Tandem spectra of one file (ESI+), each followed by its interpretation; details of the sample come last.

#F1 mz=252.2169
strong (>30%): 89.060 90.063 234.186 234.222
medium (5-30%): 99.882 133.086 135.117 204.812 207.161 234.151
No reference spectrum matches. No formula scored well. tR 0.9 min. Collision energy 30.

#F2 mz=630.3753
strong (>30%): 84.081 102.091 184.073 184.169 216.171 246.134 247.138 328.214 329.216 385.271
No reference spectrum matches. No formula scored well. By mass alone: 102.091 C5H12NO+, 84.081 C5H10N+. Possible markers: 84.081 (lysine or pipecolate immonium). The spectrum may be mixed. tR 0.9 min. Collision energy 30.

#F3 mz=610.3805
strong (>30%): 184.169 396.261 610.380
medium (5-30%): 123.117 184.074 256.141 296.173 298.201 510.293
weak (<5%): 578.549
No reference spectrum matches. No formula scored well. By mass alone: 123.117 C9H15+. tR 0.9 min. Collision energy 30.

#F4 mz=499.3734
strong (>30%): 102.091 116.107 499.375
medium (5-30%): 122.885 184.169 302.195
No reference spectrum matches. No formula scored well. By mass alone: 116.107 C6H14NO+, 102.091 C5H12NO+. tR 0.9 min. Collision energy 30.

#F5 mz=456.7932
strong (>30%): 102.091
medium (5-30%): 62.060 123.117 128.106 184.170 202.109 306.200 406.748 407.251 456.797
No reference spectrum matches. No formula scored well. By mass alone: 128.106 C7H14NO+, 123.117 C9H15+, 102.091 C5H12NO+, 62.060 C2H8NO+. tR 0.9 min. Collision energy 30.

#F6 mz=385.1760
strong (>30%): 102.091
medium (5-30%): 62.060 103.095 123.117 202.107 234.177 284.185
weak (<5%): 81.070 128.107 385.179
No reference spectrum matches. No formula scored well. By mass alone: 123.117 C9H15+, 102.091 C5H12NO+, 62.060 C2H8NO+. The spectrum may be mixed. tR 0.9 min. Collision energy 30.

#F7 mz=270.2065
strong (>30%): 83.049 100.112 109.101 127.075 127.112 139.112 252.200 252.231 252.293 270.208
Best ion formula, uncertain: C15H28NO3+. This scan alone may not settle the call. Estimated probability 0.86. The spectrum may be mixed. tR 0.9 min. Collision energy 30.
Peak formulas, by exact mass: 83.049: C5H7O+ (C10H21NO2 lost); 100.112: C6H14N+ (C9H14O3 lost); 109.101: C8H13+ (C7H15NO3 lost); 127.075: C7H11O2+ (C8H17NO lost); 127.112: C8H15O+ (C7H13NO2 lost); 139.112: C9H15O+ (C6H13NO2 lost); 270.208: C15H28NO3+ precursor

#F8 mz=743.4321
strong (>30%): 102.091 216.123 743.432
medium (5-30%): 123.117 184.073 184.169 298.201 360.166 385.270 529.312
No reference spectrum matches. No formula scored well. By mass alone: 123.117 C9H15+, 102.091 C5H12NO+. tR 0.9 min. Collision energy 30.

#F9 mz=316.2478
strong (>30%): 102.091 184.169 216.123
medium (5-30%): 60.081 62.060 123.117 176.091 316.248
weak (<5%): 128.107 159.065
Best ion formula, uncertain: C17H34NO4+. Estimated probability 0.55. The spectrum may be mixed. tR 0.9 min. Collision energy 30.
Peak formulas, by exact mass: 60.081: C3H10N+; 62.060: C2H8NO+; 102.091: C5H12NO+; 123.117: C9H15+ (C8H19NO4 lost); 128.107: C7H14NO+ (C10H20O3 lost); 159.065: C7H11O4+ (C10H23N lost); 176.091: C7H14NO4+ (C10H20 lost); 184.169: C11H22NO+ (C6H12O3 lost); 216.123: C10H18NO4+ (C7H16 lost); 316.248: C17H34NO4+ precursor

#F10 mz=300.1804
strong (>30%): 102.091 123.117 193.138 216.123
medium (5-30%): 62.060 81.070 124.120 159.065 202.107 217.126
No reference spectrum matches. No formula scored well. By mass alone: 159.065 C7H11O4+, 123.117 C9H15+, 102.091 C5H12NO+, 81.070 C6H9+, 62.060 C2H8NO+. The spectrum may be mixed. tR 0.9 min. Collision energy 30.

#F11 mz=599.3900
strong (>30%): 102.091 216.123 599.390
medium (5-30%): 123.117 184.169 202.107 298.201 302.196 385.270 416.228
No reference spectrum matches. Tentative formulas, best first: C31H55N2O9+ 0.62. If C31H55N2O9+: peaks explained: 416.228 C20H34NO8+, 385.270 C20H37N2O5+, 302.196 C15H28NO5+, 298.201 C16H28NO4+, 216.123 C10H18NO4+, 202.107 C9H16NO4+, 184.169 C11H22NO+, 123.117 C9H15+, 102.091 C5H12NO+. tR 0.9 min. Collision energy 30.

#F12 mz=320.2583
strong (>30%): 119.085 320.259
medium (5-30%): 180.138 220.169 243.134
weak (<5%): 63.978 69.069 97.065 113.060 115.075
Ion C20H34NO2+, likely [M+H]+ of C20H33NO2; structure open. Estimated probability 0.72. tR 0.9 min. Collision energy 30.
Peak formulas, by exact mass: 97.065: C6H9O+; 113.060: C6H9O2+; 115.075: C6H11O2+; 119.085: C9H11+; 180.138: C11H18NO+ (C9H16O lost); 220.169: C14H22NO+ (C6H12O lost); 320.259: C20H34NO2+ precursor

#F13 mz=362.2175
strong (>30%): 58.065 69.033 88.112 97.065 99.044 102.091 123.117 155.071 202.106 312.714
Best ion formula, uncertain: C17H32NO7+. Estimated probability 0.69. The spectrum may be mixed. tR 0.9 min. Collision energy 30.
Peak formulas, by exact mass: 69.033: C4H5O+; 97.065: C6H9O+; 99.044: C5H7O2+; 123.117: C9H15+; 155.071: C8H11O3+; 202.106: C9H16NO4+ (C8H16O3 lost)

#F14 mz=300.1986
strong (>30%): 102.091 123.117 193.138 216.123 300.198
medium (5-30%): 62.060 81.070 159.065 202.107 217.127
Reads as multiply charged ion. Another ion of the same compound would help confirm this. Estimated probability 0.90. tR 0.9 min. Collision energy 30.

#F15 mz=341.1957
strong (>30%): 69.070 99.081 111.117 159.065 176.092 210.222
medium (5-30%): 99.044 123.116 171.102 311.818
Best ion formula, uncertain: C18H29O6+. This scan alone may not settle the call. Estimated probability 0.79. The spectrum may be mixed. tR 0.9 min. Collision energy 30.
Ranked candidates for C18H28O6 [M+H]+: C=CC(=O)OCC1(CC)COC(C(C)(CC)COC(=O)C=C)OC1 (30%); C=CC(=O)OCCC1(CC)COC(C(C)(C)COC(=O)C=C)OC1 (3%); other (67%)
Peak formulas, by exact mass: 69.070: C5H9+; 99.044: C5H7O2+; 99.081: C6H11O+; 111.117: C8H15+; 123.116: C9H15+; 159.065: C7H11O4+ (C11H18O2 lost); 171.102: C9H15O3+ (C9H14O3 lost)

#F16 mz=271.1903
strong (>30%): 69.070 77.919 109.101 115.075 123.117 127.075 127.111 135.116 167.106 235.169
Ion C15H27O4+, likely [M+H]+ of C15H26O4; structure open. Estimated probability 0.88. The spectrum may be mixed. tR 0.9 min. Collision energy 30.
Ranked candidates for C15H26O4 [M+H]+: Yingzhaosu A, CC1CCC2CC1OOC2(C)C=CC(O)C(C)(C)O (10%); other (90%)
Peak formulas, by exact mass: 69.070: C5H9+; 109.101: C8H13+ (C7H14O4 lost); 115.075: C6H11O2+ (C9H16O2 lost); 123.117: C9H15+ (C6H12O4 lost); 127.075: C7H11O2+ (C8H16O2 lost); 127.111: C8H15O+ (C7H12O3 lost); 135.116: C10H15+ (C5H12O4 lost); 167.106: C10H15O2+ (C5H12O2 lost); 235.169: C15H23O2+ (2 H2O lost)

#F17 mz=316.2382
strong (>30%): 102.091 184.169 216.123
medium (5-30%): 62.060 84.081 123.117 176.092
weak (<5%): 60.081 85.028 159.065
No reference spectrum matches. No formula scored well. By mass alone: 123.117 C9H15+, 102.091 C5H12NO+, 84.081 C5H10N+, 62.060 C2H8NO+. The spectrum may be mixed. tR 0.9 min. Collision energy 30.

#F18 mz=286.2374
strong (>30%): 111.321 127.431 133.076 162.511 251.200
Composition C16H32NO3+; not identified further. This scan alone may not settle the call. Some main peaks are unassigned, so the spectrum may be mixed. The spectrum may be mixed. tR 0.9 min. Collision energy 30.

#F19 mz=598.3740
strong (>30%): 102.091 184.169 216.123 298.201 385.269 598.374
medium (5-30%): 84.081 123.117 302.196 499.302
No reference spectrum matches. No formula scored well. By mass alone: 123.117 C9H15+, 102.091 C5H12NO+, 84.081 C5H10N+. tR 1.0 min. Collision energy 30.

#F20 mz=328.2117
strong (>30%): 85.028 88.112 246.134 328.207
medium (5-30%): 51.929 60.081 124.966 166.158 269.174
Best ion formula, uncertain: C17H30NO5+. Estimated probability 0.67. The spectrum may be mixed. tR 1.0 min. Collision energy 30.
Peak formulas, by exact mass: 60.081: C3H10N+; 85.028: C4H5O2+; 88.112: C5H14N+; 166.158: C11H20N+ (C6H10O5 lost); 246.134: C11H20NO5+ (C6H10 lost); 269.174: C15H25O4+ (C2H5NO lost); 328.207: C17H30NO5+ precursor

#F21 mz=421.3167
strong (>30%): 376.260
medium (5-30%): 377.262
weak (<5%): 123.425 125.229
Best ion formula, uncertain: C23H41N4O3+. Estimated probability 0.51. tR 1.0 min. Collision energy 30.
Peak formulas, by exact mass: 376.260: C21H34N3O3+ (C2H7N lost)

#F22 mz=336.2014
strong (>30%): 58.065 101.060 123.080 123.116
Best ion formula, uncertain: C15H30NO7+. Estimated probability 0.54. tR 1.0 min. Collision energy 30.
Peak formulas, by exact mass: 58.065: C3H8N+; 101.060: C5H9O2+; 123.080: C8H11O+; 123.116: C9H15+

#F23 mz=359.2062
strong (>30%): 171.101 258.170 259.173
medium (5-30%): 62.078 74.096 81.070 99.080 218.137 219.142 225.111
Best ion formula, uncertain: C18H31O7+. Another ion of the same compound would help confirm this. The spectrum may be mixed. tR 1.0 min. Collision energy 30.

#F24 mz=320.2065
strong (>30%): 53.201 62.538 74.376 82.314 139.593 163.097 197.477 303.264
Composition C15H30NO6+; not identified further. This scan alone may not settle the call. Some main peaks are unassigned, so the spectrum may be mixed. tR 1.0 min. Collision energy 30.

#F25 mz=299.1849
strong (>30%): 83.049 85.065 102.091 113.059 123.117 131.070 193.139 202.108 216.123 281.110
Best ion formula, uncertain: C16H27O5+. Another ion of the same compound would help confirm this. Some main peaks are unassigned, so the spectrum may be mixed. The spectrum may be mixed. tR 1.0 min. Collision energy 30.

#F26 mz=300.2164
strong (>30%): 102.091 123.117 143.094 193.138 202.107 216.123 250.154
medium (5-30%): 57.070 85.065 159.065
Best ion formula, uncertain: C16H30NO4+. This scan alone may not settle the call. Estimated probability 0.73. The spectrum may be mixed. tR 1.0 min. Collision energy 30.
Peak formulas, by exact mass: 57.070: C4H9+; 85.065: C5H9O+; 102.091: C5H12NO+ (C11H18O3 lost); 123.117: C9H15+ (C7H15NO4 lost); 159.065: C7H11O4+ (C9H19N lost); 202.107: C9H16NO4+ (C7H14 lost); 216.123: C10H18NO4+ (C6H12 lost)

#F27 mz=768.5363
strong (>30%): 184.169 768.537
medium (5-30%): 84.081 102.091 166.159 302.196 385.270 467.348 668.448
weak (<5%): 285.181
Best ion formula, uncertain: C42H70N7O6+. Another ion of the same compound would help confirm this. Estimated probability 0.68. tR 1.0 min. Collision energy 30.
Peak formulas, by exact mass: 84.081: C5H10N+; 102.091: C5H12NO+; 166.159: C11H20N+; 184.169: C11H22NO+; 285.181: C15H21N6+; 668.448: C36H58N7O5+ (C6H12O lost); 768.537: C42H70N7O6+ precursor

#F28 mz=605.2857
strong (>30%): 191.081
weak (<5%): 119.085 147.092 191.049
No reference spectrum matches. Tentative formulas, best first: C34H41N2O8+ 0.37. tR 1.0 min. Collision energy 30.

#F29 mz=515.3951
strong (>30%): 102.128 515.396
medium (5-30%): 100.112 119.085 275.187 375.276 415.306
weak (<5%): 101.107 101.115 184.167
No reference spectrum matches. Tentative formulas, best first: C30H51N4O3+ 0.79. The first would be C30H50N4O3 as [M+H]+. If C30H51N4O3+: fragments: 415.306 C24H39N4O2+, 275.187 C15H23N4O+, 119.085 C9H11+, 102.128 C6H16N+, 101.107 C5H13N2+, 100.112 C6H14N+. tR 1.0 min. Collision energy 30.

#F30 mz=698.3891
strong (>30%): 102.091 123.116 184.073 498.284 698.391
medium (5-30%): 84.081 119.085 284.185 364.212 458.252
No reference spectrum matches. Tentative formulas, best first: C39H56NO10+ 0.66. The first would be C39H55NO10 as [M+H]+. If C39H56NO10+: peaks explained: 498.284 C29H40NO6+, 458.252 C26H36NO6+, 364.212 C20H30NO5+, 284.185 C15H26NO4+, 123.116 C9H15+, 119.085 C9H11+, 102.091 C5H12NO+, 84.081 C5H10N+. tR 1.0 min. Collision energy 30.

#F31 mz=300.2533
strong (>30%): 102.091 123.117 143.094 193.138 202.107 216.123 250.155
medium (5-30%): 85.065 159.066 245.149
Best ion formula, uncertain: C17H34NO3+. This scan alone may not settle the call. The spectrum may be mixed. tR 1.0 min. Collision energy 30.

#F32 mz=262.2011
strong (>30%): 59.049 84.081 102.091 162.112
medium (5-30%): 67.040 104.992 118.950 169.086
Best ion formula, uncertain: C13H28NO4+. Estimated probability 0.81. tR 1.0 min. Collision energy 30.
Peak formulas, by exact mass: 59.049: C3H7O+; 84.081: C5H10N+ (C8H18O4 lost); 102.091: C5H12NO+ (C8H16O3 lost); 162.112: C7H16NO3+ (C6H12O lost)

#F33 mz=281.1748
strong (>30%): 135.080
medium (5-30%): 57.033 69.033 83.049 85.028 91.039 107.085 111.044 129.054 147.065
Best ion formula, uncertain: C16H25O4+. Estimated probability 0.84. The spectrum may be mixed. tR 1.0 min. Collision energy 30.
Peak formulas, by exact mass: 57.033: C3H5O+; 69.033: C4H5O+; 83.049: C5H7O+ (C11H18O3 lost); 85.028: C4H5O2+ (C12H20O2 lost); 91.039: C3H7O3+ (C13H18O lost); 107.085: C8H11+ (C8H14O4 lost); 111.044: C6H7O2+ (C10H18O2 lost); 129.054: C6H9O3+ (C10H16O lost); 135.080: C9H11O+ (C7H14O3 lost); 147.065: C6H11O4+ (C10H14 lost)

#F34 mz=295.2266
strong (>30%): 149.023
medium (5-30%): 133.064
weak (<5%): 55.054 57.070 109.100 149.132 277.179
Best ion formula, uncertain: C18H31O3+. The spectrum may be mixed. tR 1.0 min. Collision energy 30.

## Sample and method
Acquired on: Thermo Orbitrap ID-X Tribrid
Study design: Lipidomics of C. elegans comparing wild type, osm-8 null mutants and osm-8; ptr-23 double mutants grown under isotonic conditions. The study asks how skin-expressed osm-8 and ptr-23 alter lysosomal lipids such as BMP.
Method: positive mode lipidomics, C18
Run type: pooled QC
Sample: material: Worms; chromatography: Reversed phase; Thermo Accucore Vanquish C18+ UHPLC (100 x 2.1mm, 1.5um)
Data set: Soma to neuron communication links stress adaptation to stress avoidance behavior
